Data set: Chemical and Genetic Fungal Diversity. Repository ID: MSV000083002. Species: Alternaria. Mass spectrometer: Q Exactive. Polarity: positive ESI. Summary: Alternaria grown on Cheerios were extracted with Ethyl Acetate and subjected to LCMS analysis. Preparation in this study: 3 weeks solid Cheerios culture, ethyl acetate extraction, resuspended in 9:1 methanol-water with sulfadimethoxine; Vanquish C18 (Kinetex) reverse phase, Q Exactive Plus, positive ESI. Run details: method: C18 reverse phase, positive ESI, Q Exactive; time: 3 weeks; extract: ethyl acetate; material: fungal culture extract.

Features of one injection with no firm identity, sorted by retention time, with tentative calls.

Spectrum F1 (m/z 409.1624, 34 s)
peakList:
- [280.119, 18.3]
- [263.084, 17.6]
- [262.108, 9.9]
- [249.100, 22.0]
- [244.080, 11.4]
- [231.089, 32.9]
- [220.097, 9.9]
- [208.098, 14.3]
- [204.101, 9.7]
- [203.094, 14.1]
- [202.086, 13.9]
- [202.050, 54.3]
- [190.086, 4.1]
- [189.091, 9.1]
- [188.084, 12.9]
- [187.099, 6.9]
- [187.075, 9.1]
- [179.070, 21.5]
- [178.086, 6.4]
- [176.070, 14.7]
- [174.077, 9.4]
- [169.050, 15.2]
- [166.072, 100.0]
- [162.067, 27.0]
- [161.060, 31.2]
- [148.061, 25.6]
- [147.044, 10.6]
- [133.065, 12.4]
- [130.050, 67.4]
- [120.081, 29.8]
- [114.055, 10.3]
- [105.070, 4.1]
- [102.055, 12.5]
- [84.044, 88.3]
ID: By mass alone: 169.050 C8H9O4+, 166.072 C6H8N5O+, 148.061 C5H10NO4+, 130.050 C5H8NO3+, 120.081 C8H10N+, 114.055 C5H8NO2+, 102.055 C4H8NO2+, 84.044 C4H6NO+. Commonly read as 120.081 (phenylalanine immonium), 84.044 (glutamate or glutamine fragment), though other structures fit. Candidate ion formulas, none certain: C20H21N6O4+, score 0.12.

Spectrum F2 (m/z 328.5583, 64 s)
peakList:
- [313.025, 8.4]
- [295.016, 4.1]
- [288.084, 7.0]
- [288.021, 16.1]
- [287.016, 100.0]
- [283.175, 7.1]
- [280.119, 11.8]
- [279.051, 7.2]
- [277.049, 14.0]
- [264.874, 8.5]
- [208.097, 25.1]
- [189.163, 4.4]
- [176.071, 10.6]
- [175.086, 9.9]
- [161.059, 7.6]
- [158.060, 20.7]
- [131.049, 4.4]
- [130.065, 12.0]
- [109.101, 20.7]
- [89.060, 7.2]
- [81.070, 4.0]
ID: By mass alone: 109.101 C8H13+, 89.060 C4H9O2+.

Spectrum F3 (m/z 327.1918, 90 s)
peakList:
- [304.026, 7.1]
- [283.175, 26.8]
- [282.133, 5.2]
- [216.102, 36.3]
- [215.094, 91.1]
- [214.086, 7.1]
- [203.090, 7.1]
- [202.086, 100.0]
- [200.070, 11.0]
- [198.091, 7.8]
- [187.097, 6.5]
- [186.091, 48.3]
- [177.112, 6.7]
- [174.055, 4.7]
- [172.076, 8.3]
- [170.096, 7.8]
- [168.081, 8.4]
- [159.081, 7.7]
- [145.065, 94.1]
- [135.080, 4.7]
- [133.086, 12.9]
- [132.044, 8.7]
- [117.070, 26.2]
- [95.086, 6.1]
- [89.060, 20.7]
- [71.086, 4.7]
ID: Likely calcium adduct ion: CaC10H31N4O5+.

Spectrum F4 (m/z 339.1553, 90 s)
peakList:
- [322.127, 4.5]
- [303.030, 18.8]
- [299.034, 10.0]
- [295.100, 15.0]
- [294.097, 100.0, "C14H16NO6+ loss of C2H7N"]
- [291.030, 12.2]
- [287.014, 7.2]
- [276.085, 5.1]
- [276.056, 5.8]
- [275.016, 14.9]
- [252.010, 4.4]
- [241.970, 5.1]
- [232.096, 6.1, "C13H14NO3+"]
- [227.972, 9.0]
- [216.943, 4.6]
- [186.091, 4.0, "C12H12NO+"]
- [185.173, 10.2]
- [184.170, 57.3]
- [183.981, 11.5]
- [182.003, 5.0]
- [165.970, 4.2]
- [162.068, 4.5]
- [149.060, 93.2, "C9H9O2+"]
- [145.065, 9.8, "C10H9O+"]
- [131.049, 16.0, "C9H7O+"]
- [121.064, 4.2, "C8H9O+"]
- [121.029, 4.2, "C7H5O2+"]
- [109.101, 4.7, "C8H13+"]
- [103.054, 4.6, "C8H7+"]
- [102.091, 4.3, "C5H12NO+"]
- [97.101, 10.5, "C7H13+"]
- [90.948, 4.2]
- [81.070, 6.1, "C6H9+"]
- [67.054, 5.3, "C5H7+"]
- [60.045, 4.1, "C2H6NO+"]
- [55.935, 15.1]
ID: Best ion formula, uncertain: C16H23N2O6+.

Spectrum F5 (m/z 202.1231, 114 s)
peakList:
- [202.123, 74.7, "precursor"]
- [185.060, 17.8]
- [183.102, 58.8]
- [174.091, 30.4, "C11H12NO+ loss of C2H4"]
- [174.055, 12.0]
- [166.095, 19.7]
- [165.091, 95.0]
- [161.060, 35.7]
- [160.075, 10.6, "C10H10NO+ loss of C3H6"]
- [159.080, 17.5, "C11H11O+ loss of C2H5N"]
- [147.080, 25.3, "C10H11O+ loss of C3H5N"]
- [144.081, 100.0, "C10H10N+ loss of C3H6O"]
- [143.085, 65.7, "C11H11+ loss of C2H5NO"]
- [142.065, 11.6, "C10H8N+ loss of C3H8O"]
- [137.096, 32.8, "C9H13O+ loss of C4H3N"]
- [133.065, 22.8, "C9H9O+ loss of C4H7N"]
- [131.086, 15.8, "C10H11+ loss of C3H5NO"]
- [130.065, 13.4, "C9H8N+ loss of C4H8O"]
- [129.070, 38.4, "C10H9+ loss of C3H7NO"]
- [128.062, 12.8, "C10H8+•"]
- [121.101, 17.8, "C9H13+ loss of C4H3NO"]
- [119.086, 27.2, "C9H11+ loss of C4H5NO"]
- [118.086, 12.9]
- [115.054, 13.8, "C9H7+ loss of C4H9NO"]
- [109.101, 20.4, "C8H13+ loss of C5H3NO"]
- [105.070, 13.2, "C8H9+ loss of C5H7NO"]
- [102.091, 30.0, "C5H12NO+"]
- [102.055, 15.3]
- [95.086, 16.3, "C7H11+"]
- [93.070, 26.0, "C7H9+"]
- [91.054, 15.2, "C7H7+"]
- [81.070, 14.2, "C6H9+"]
- [79.054, 30.5, "C6H7+"]
- [67.054, 13.6, "C5H7+"]
- [62.060, 22.3, "C2H8NO+"]
- [57.070, 10.8, "C4H9+"]
ID: Best ion formula, uncertain: C13H16NO+.

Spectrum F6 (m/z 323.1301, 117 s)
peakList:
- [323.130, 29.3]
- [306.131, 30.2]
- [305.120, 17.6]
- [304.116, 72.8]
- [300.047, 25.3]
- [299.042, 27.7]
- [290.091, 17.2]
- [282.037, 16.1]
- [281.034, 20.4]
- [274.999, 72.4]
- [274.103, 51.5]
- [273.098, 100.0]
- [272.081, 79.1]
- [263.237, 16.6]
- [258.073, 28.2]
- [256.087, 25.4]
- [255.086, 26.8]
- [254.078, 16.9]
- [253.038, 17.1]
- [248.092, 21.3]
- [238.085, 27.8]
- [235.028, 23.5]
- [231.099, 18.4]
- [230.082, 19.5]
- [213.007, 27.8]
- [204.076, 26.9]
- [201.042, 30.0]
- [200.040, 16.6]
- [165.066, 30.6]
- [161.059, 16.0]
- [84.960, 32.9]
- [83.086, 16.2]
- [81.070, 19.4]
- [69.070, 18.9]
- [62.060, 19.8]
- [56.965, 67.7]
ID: By mass alone: 83.086 C6H11+, 81.070 C6H9+, 69.070 C5H9+, 62.060 C2H8NO+.

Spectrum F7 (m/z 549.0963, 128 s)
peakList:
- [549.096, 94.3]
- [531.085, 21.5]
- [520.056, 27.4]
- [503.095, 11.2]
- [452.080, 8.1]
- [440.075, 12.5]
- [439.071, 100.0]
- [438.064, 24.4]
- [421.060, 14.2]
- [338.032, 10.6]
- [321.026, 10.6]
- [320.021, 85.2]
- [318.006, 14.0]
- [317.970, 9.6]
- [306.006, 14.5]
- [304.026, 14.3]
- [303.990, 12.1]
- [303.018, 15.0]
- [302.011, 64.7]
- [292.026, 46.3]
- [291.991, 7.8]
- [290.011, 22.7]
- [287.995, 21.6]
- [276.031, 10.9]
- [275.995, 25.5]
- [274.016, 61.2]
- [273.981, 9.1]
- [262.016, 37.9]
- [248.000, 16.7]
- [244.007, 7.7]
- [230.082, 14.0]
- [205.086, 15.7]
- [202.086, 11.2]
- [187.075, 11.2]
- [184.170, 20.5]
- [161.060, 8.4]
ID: Mass differences fit H2O to 531.085. Candidate ion formulas, none certain: C21H22N2NaO14+, score 0.11.

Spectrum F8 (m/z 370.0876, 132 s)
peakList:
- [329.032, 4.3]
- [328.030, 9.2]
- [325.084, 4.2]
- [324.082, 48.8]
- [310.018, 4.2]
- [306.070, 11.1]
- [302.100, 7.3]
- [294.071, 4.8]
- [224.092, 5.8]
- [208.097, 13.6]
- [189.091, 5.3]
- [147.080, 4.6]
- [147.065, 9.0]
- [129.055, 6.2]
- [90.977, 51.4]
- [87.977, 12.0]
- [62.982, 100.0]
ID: Mass differences fit CH2O2 to 324.082. By mass alone: 147.065 C6H11O4+, 129.055 C6H9O3+.

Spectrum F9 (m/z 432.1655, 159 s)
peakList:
- [432.165, 27.8, "precursor"]
- [396.145, 6.7, "C22H22NO6+ loss of 2 H2O"]
- [385.129, 11.9, "C21H21O7+ loss of CH5NO"]
- [367.119, 8.8, "C21H19O6+ loss of CH7NO2"]
- [352.156, 9.7]
- [349.107, 16.8, "C21H17O5+ loss of CH9NO3"]
- [323.128, 14.6, "C20H19O4+"]
- [305.118, 11.8, "C20H17O3+"]
- [295.133, 11.7, "C19H19O3+"]
- [272.081, 7.2]
- [272.052, 23.4]
- [271.049, 53.1]
- [254.042, 34.7]
- [253.038, 78.0]
- [235.028, 6.6]
- [227.072, 10.7]
- [217.086, 37.6, "C13H13O3+"]
- [216.102, 12.8, "C13H14NO2+"]
- [214.087, 35.9, "C13H12NO2+"]
- [201.091, 59.9, "C13H13O2+"]
- [199.076, 8.5, "C13H11O2+"]
- [198.092, 7.5, "C13H12NO+"]
- [197.080, 7.9, "C10H13O4+"]
- [187.075, 8.5, "C12H11O2+"]
- [185.045, 13.8, "C8H9O5+"]
- [183.081, 11.1, "C13H11O+"]
- [174.092, 12.9, "C11H12NO+"]
- [170.097, 24.1, "C12H12N+"]
- [167.034, 44.8, "C8H7O4+"]
- [157.065, 6.5, "C11H9O+"]
- [141.055, 100.0, "C7H9O3+"]
- [139.039, 16.2, "C7H7O3+"]
- [123.044, 24.2, "C7H7O2+"]
- [121.028, 13.5, "C7H5O2+"]
- [95.049, 25.6, "C6H7O+"]
- [67.054, 9.3, "C5H7+"]
ID: Best ion formula, uncertain: C22H26NO8+.

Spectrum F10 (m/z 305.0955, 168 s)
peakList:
- [305.096, 95.8, "precursor"]
- [289.097, 6.1]
- [288.093, 62.8, "C15H16N2O2S+•"]
- [287.083, 19.7]
- [286.144, 11.6]
- [282.065, 4.1]
- [277.064, 5.6, "C13H13N2O3S+ loss of C2H4"]
- [259.054, 43.3, "C13H11N2O2S+ loss of C2H6O"]
- [243.113, 29.9, "C14H15N2O2+ loss of CH2OS"]
- [231.059, 4.2, "C12H11N2OS+ loss of C3H6O2"]
- [226.074, 5.7]
- [225.110, 4.8]
- [224.081, 8.5]
- [202.107, 7.4]
- [181.083, 4.9]
- [163.073, 6.7]
- [143.094, 8.1]
- [123.117, 9.3]
- [114.063, 8.3]
- [113.060, 100.0, "C6H9O2+"]
- [81.070, 5.3, "C6H9+"]
- [69.034, 4.8, "C4H5O+"]
ID: Best ion formula, uncertain: C15H17N2O3S+.

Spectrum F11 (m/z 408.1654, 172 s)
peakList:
- [280.118, 6.9, "C14H18NO5+"]
- [262.108, 11.3, "C14H16NO4+"]
- [249.100, 10.0, "C13H15NO4+•"]
- [248.092, 6.3, "C13H14NO4+"]
- [234.111, 5.2]
- [231.089, 7.7]
- [221.105, 4.7]
- [220.097, 6.7, "C12H14NO3+"]
- [208.097, 15.0, "C11H14NO3+"]
- [204.102, 4.3, "C12H14NO2+"]
- [203.094, 7.9]
- [202.086, 7.9, "C12H12NO2+"]
- [188.084, 5.1]
- [187.076, 4.3, "C12H11O2+"]
- [178.086, 6.2, "C10H12NO2+"]
- [176.070, 4.8, "C10H10NO2+"]
- [161.060, 18.3, "C10H9O2+"]
- [133.065, 5.7, "C9H9O+"]
- [130.058, 4.3]
- [129.055, 100.0, "C6H9O3+"]
- [111.044, 61.0, "C6H7O2+"]
- [101.060, 5.2, "C5H9O2+"]
- [87.044, 7.2, "C4H7O2+"]
- [83.049, 58.2, "C5H7O+"]
- [69.034, 5.1, "C4H5O+"]
- [55.055, 4.8, "C4H7+"]
ID: Ion C20H26NO8+, likely [M+H]+ of C20H25NO8; structure open.

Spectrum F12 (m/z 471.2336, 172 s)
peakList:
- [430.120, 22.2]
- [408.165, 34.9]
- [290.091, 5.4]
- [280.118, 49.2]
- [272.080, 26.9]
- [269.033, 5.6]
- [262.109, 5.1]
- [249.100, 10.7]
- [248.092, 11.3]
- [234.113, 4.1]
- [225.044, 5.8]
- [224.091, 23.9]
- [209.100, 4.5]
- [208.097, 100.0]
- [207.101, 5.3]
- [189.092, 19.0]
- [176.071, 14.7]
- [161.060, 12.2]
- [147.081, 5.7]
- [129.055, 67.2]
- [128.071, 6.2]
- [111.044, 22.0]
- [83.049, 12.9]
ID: By mass alone: 129.055 C6H9O3+, 128.071 C6H10NO2+, 111.044 C6H7O2+, 83.049 C5H7O+.

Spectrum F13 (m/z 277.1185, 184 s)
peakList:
- [259.060, 50.9]
- [246.099, 42.5, "C13H14N2O3+•"]
- [245.093, 41.4, "C13H13N2O3+ loss of CH4O"]
- [235.060, 27.4]
- [233.081, 15.0, "C13H13O4+ loss of CH4N2"]
- [231.062, 30.0]
- [229.097, 11.2, "C13H13N2O2+ loss of CH4O2"]
- [228.066, 39.2, "C13H10NO3+ loss of CH7NO"]
- [227.082, 25.1, "C13H11N2O2+ loss of CH6O2"]
- [222.076, 69.9, "C11H12NO4+ loss of C3H5N"]
- [218.104, 22.2]
- [218.081, 12.8, "C12H12NO3+ loss of C2H5NO"]
- [217.099, 50.7]
- [217.060, 16.6, "C11H9N2O3+ loss of C3H8O"]
- [216.053, 18.5, "C11H8N2O3+•"]
- [204.066, 100.0, "C11H10NO3+ loss of C3H7NO"]
- [203.066, 13.6]
- [202.107, 11.3]
- [200.071, 19.1, "C12H10NO2+ loss of C2H7NO2"]
- [199.087, 15.9, "C12H11N2O+ loss of C2H6O3"]
- [194.081, 17.3, "C10H12NO3+ loss of C4H5NO"]
- [189.103, 12.7, "C11H13N2O+ loss of C3H4O3"]
- [186.055, 31.5, "C11H8NO2+ loss of C3H9NO2"]
- [178.087, 13.2, "C10H12NO2+ loss of C4H5NO2"]
- [177.078, 21.2, "C10H11NO2+•"]
- [177.054, 18.6, "C10H9O3+"]
- [176.071, 55.5, "C10H10NO2+"]
- [171.126, 40.5]
- [160.076, 29.1, "C10H10NO+"]
- [159.044, 15.2, "C10H7O2+"]
- [158.060, 12.2, "C10H8NO+"]
- [148.076, 27.4, "C9H10NO+"]
- [123.117, 21.0]
- [109.065, 11.3, "C7H9O+"]
- [81.070, 13.9, "C6H9+"]
- [58.065, 14.6, "C3H8N+"]
ID: Ion C14H17N2O4+, likely [M+H]+ of C14H16N2O4; structure open.

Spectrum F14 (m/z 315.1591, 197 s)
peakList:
- [315.161, 7.8, "precursor"]
- [297.149, 7.9, "C19H21O3+ loss of H2O"]
- [297.117, 7.8]
- [296.113, 11.3]
- [287.164, 9.2, "C18H23O3+ loss of CO"]
- [287.044, 4.5]
- [275.110, 4.7]
- [274.105, 60.6]
- [269.154, 11.0, "C18H21O2+ loss of CH2O2"]
- [269.033, 17.9]
- [256.141, 11.5]
- [255.138, 100.0, "C17H19O2+ loss of C2H4O2"]
- [251.022, 8.4]
- [245.153, 14.6, "C16H21O2+ loss of C3H2O2"]
- [238.131, 5.3]
- [237.128, 49.4, "C17H17O+ loss of C2H6O3"]
- [230.081, 6.2]
- [227.143, 17.0, "C16H19O+ loss of C3H4O3"]
- [211.112, 24.9, "C15H15O+"]
- [209.133, 12.1, "C16H17+"]
- [181.086, 8.6, "C10H13O3+"]
- [177.089, 5.8]
- [164.032, 18.2]
- [163.073, 17.7]
- [161.060, 5.0, "C10H9O2+"]
- [149.060, 54.6, "C9H9O2+"]
- [133.065, 4.4, "C9H9O+"]
- [123.117, 5.7, "C9H15+"]
- [121.065, 13.5, "C8H9O+"]
- [105.034, 8.6, "C7H5O+"]
- [102.091, 7.8]
- [81.070, 4.5, "C6H9+"]
ID: Ion C19H23O4+, likely [M+H]+ of C19H22O4; structure open.
Ranked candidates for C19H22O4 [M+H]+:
Oxeglitazar, COc1ccc2c(c1)C(C=CC(C)=CC(=O)O)=CC(C)(C)CO2 (15%)
COC(=O)C1c2c(ccc(O)c2C)C2CCC3(C)CC21CC3=O (14%)
C=C1CC23CC1(O)CCC2c1ccc(O)c(C)c1C3C(=O)OC (5%)
COC(=O)C1(C)CCCC2(C)C1=CC(=O)c1ccc(OC)cc12 (4%)
other (62%)

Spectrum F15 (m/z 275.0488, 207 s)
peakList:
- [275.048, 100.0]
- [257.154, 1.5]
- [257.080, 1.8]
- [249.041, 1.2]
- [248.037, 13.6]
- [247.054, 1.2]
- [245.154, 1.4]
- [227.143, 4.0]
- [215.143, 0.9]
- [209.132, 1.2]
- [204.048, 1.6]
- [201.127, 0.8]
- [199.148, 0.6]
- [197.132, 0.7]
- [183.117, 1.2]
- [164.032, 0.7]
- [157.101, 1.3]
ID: Mass differences fit HCN to 248.037. Candidate ion formulas, none certain: C13H11N2O3S+, score 0.09.
